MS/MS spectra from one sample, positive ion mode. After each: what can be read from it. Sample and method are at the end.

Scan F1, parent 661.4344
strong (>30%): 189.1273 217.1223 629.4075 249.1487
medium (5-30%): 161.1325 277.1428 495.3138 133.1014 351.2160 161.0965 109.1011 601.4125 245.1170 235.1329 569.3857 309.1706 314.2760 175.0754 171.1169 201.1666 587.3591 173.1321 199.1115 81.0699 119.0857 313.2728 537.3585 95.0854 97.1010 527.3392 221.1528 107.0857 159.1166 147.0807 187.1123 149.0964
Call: Precursor loses CH4O to 629.4075, C2H4O2 to 601.4125. Fragments with one fitting formula: 173.1321 C13H17+, 171.1169 C13H15+, 161.1325 C12H17+, 159.1166 C12H15+, 149.0964 C10H13O+, 133.1014 C10H13+, 119.0857 C9H11+, 109.1011 C8H13+, 107.0857 C8H11+, 97.1010 C7H13+, 95.0854 C7H11+, 81.0699 C6H9+. No formula scored well. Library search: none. Retention time: 8.0 min.

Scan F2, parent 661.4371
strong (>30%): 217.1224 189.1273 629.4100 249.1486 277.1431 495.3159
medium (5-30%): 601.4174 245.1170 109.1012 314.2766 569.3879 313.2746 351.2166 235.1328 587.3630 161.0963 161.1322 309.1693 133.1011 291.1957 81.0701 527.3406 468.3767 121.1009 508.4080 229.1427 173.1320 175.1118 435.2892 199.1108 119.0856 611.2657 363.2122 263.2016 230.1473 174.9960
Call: Precursor loses CH4O to 629.4100, C2H4O2 to 601.4174. Formula candidates: C31H65O14+ (90% of fragment height). If right, neutral C31H64O14, [M+H]+. Assuming C31H65O14+: peaks explained: 629.4100 C30H61O13+, 601.4174 C29H61O12+, 587.3630 C27H55O13+, 569.3879 C28H57O11+, 527.3406 C25H51O11+, 351.2166 C20H31O5+, 313.2746 C19H37O3+, 309.1693 C17H25O5+, 291.1957 C18H27O3+, 277.1431 C16H21O4+, 249.1486 C15H21O3+, 245.1170 C15H17O3+, 235.1328 C14H19O3+, 229.1427 C12H21O4+, 217.1224 C14H17O2+, 199.1108 C14H15O+, 189.1273 C13H17O+, 175.1118 C12H15O+, 173.1320 C13H17+, 161.1322 C12H17+, 161.0963 C11H13O+, 133.1011 C10H13+, 121.1009 C9H13+, 119.0856 C9H11+, 109.1012 C8H13+, 81.0701 C6H9+. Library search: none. Retention time: 8.0 min.

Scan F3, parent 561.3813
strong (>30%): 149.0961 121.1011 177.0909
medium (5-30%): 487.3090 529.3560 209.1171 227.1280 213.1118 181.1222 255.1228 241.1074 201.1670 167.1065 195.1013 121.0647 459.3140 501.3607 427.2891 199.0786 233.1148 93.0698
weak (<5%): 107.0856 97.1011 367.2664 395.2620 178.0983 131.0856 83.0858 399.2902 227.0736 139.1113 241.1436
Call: Precursor loses CH4O to 529.3560. Fragments with one fitting formula: 149.0961 C10H13O+, 121.1011 C9H13+, 121.0647 C8H9O+, 93.0698 C7H9+. Formula candidates: C30H57O7S+ (97% of fragment height). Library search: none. Retention time: 7.8 min.

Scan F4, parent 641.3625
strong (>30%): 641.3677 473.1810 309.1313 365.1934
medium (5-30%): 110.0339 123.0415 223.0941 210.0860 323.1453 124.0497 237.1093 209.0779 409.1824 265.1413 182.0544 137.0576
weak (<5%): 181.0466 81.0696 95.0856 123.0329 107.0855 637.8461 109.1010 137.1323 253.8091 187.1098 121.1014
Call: Fragments with one fitting formula: 95.0856 C7H11+, 81.0696 C6H9+. No formula scored well. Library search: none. Retention time: 7.3 min.

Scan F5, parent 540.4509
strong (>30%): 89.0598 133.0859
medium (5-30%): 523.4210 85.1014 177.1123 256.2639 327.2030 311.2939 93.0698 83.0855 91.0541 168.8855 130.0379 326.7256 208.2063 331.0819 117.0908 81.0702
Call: Fragments with one fitting formula: 133.0859 C6H13O3+, 117.0908 C6H13O2+, 93.0698 C7H9+, 91.0541 C7H7+, 89.0598 C4H9O2+, 85.1014 C6H13+, 83.0855 C6H11+, 81.0702 C6H9+. Often a marker: 133.0859 (polyethylene glycol unit), 89.0598 (polyethylene glycol unit); isomers are possible. No formula scored well. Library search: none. Retention time: 7.3 min.

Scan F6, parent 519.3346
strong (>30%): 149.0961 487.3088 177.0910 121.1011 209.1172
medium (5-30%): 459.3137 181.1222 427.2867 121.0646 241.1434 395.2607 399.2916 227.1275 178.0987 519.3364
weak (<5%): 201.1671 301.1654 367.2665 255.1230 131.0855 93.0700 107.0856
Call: Precursor loses CH4O to 487.3088, C2H4O2 to 459.3137. Fragments with one fitting formula: 149.0961 C10H13O+, 121.1011 C9H13+, 121.0646 C8H9O+. Formula candidates: C27H51O7S+ (97% of fragment height). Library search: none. Retention time: 7.2 min.

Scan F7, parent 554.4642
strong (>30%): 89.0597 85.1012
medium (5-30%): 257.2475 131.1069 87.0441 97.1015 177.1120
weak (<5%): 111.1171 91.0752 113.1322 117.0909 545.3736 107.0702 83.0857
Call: C29H64NO8+; most likely C29H60O8 as [M+NH4]+. No structure assigned. Likely class: Organooxygen compounds. Estimated probability 0.99. Retention time: 7.4 min.
Possible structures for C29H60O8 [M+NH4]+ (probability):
- CCCCCCCCCCCCOCCOCCOCCOCCOCCOCCOCCOC(C)C (0.30)
- CCCCCCCCCCCCOCCOCCOCCOCCOCCOCCOCCOCCC (in silico) (0.06)
- none of these (0.64)
Peak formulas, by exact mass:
- 257.2475 C16H33O2+
- 131.1069 C7H15O2+
- 111.1171 C8H15+
- 97.1015 C7H13+
- 91.0752 C4H11O2+
- 87.0441 C4H7O2+
- 85.1012 C6H13+

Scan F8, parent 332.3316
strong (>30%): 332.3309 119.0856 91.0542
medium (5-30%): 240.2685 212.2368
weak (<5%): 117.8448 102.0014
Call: Best ion formula, uncertain: C23H42N+. Estimated probability 0.79. Retention time: 7.1 min.
Possible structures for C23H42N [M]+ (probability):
- dodecyl-[(4-ethylphenyl)methyl]-dimethylazanium, CCCCCCCCCCCC[N+](C)(C)Cc1ccc(CC)cc1 (0.27)
- Benzyl-dimethyl-tetradecylammonium, CCCCCCCCCCCCCC[N+](C)(C)Cc1ccccc1 (0.08)
- dodecyl-dimethyl-(1-phenylpropan-2-yl)azanium, CCCCCCCCCCCC[N+](C)(C)C(C)Cc1ccccc1 (0.06)
- none of these (0.59)
Peak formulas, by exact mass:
- 332.3309 precursor
- 240.2685 C16H34N+ loss of C7H8
- 212.2368 C14H30N+
- 119.0856 C9H11+
- 91.0542 C7H7+

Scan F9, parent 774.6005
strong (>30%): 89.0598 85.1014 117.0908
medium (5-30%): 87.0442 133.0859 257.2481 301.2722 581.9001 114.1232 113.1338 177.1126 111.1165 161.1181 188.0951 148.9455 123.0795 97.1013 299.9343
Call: Fragments with one fitting formula: 133.0859 C6H13O3+, 117.0908 C6H13O2+, 111.1165 C8H15+, 97.1013 C7H13+, 89.0598 C4H9O2+, 87.0442 C4H7O2+, 85.1014 C6H13+. Often a marker: 133.0859 (polyethylene glycol unit), 89.0598 (polyethylene glycol unit); isomers are possible. No formula scored well. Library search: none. Retention time: 7.2 min.

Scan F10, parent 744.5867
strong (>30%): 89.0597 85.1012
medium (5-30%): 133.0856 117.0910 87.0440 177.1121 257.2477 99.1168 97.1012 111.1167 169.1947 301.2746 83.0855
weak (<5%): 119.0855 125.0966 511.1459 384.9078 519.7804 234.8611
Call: Tentatively CCCCCCCCCCCCCCCCOCCOCCOCCOCCOCCOCCOCCOCCOCCOCCOCCO or a related isomer (C38H78O12, [M+NH4]+). Likely class: Organooxygen compounds. Estimated probability 0.52. Retention time: 7.4 min.
Peak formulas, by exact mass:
- 301.2746 C18H37O3+
- 257.2477 C16H33O2+
- 177.1121 C8H17O4+
- 169.1947 C12H25+
- 133.0856 C6H13O3+
- 119.0855 C9H11+
- 117.0910 C6H13O2+
- 111.1167 C8H15+
- 99.1168 C7H15+
- 97.1012 C7H13+
- 89.0597 C4H9O2+
- 87.0440 C4H7O2+
- 85.1012 C6H13+
- 83.0855 C6H11+

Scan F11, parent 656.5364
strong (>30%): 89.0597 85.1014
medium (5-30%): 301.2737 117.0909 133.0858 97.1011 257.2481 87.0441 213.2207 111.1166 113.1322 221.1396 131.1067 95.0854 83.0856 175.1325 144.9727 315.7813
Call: Fragments with one fitting formula: 133.0858 C6H13O3+, 131.1067 C7H15O2+, 117.0909 C6H13O2+, 113.1322 C8H17+, 111.1166 C8H15+, 97.1011 C7H13+, 95.0854 C7H11+, 89.0597 C4H9O2+, 87.0441 C4H7O2+, 85.1014 C6H13+, 83.0856 C6H11+. Often a marker: 133.0858 (polyethylene glycol unit), 89.0597 (polyethylene glycol unit); isomers are possible. No formula scored well. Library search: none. Retention time: 7.5 min.

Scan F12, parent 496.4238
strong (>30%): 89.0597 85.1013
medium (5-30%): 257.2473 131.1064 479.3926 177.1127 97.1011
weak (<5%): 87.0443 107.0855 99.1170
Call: Fragments with one fitting formula: 131.1064 C7H15O2+, 97.1011 C7H13+, 89.0597 C4H9O2+, 85.1013 C6H13+. Often a marker: 89.0597 (polyethylene glycol unit); isomers are possible. No formula scored well. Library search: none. Retention time: 7.1 min.

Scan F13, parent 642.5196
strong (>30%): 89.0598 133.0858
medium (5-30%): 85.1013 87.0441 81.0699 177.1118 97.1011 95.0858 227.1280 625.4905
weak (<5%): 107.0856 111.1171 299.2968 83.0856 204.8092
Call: Fragments with one fitting formula: 133.0858 C6H13O3+, 97.1011 C7H13+, 95.0858 C7H11+, 89.0598 C4H9O2+, 87.0441 C4H7O2+, 85.1013 C6H13+, 81.0699 C6H9+. Often a marker: 133.0858 (polyethylene glycol unit), 89.0598 (polyethylene glycol unit); isomers are possible. No formula scored well. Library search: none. Retention time: 7.5 min.

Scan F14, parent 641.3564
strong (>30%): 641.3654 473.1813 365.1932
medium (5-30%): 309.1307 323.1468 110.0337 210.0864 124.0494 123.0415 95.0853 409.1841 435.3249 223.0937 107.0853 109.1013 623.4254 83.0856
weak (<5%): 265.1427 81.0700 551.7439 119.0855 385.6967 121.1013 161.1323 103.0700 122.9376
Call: Fragments with one fitting formula: 121.1013 C9H13+, 119.0855 C9H11+, 109.1013 C8H13+, 107.0853 C8H11+, 95.0853 C7H11+, 83.0856 C6H11+, 81.0700 C6H9+. No formula scored well. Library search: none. Retention time: 7.4 min.

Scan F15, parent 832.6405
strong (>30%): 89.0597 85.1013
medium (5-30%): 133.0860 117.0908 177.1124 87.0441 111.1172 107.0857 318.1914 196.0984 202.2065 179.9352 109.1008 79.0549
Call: Fragments with one fitting formula: 133.0860 C6H13O3+, 117.0908 C6H13O2+, 111.1172 C8H15+, 109.1008 C8H13+, 107.0857 C8H11+, 89.0597 C4H9O2+, 87.0441 C4H7O2+, 85.1013 C6H13+. Often a marker: 133.0860 (polyethylene glycol unit), 89.0597 (polyethylene glycol unit); isomers are possible. No formula scored well. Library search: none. Retention time: 7.3 min.

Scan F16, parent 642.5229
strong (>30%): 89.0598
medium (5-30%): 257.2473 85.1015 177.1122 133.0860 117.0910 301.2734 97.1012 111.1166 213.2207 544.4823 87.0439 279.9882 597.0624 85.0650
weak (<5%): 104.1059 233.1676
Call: Fragments with one fitting formula: 133.0860 C6H13O3+, 117.0910 C6H13O2+, 111.1166 C8H15+, 97.1012 C7H13+, 89.0598 C4H9O2+, 87.0439 C4H7O2+, 85.1015 C6H13+, 85.0650 C5H9O+. Often a marker: 133.0860 (polyethylene glycol unit), 89.0598 (polyethylene glycol unit); isomers are possible. No formula scored well. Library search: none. Retention time: 7.3 min.

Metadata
Study organism: Homo sapiens
Instrument: Q Exactive
Sample: material: surface swab; setting: house; extract: ethanol
Project: Homechem LCMS data
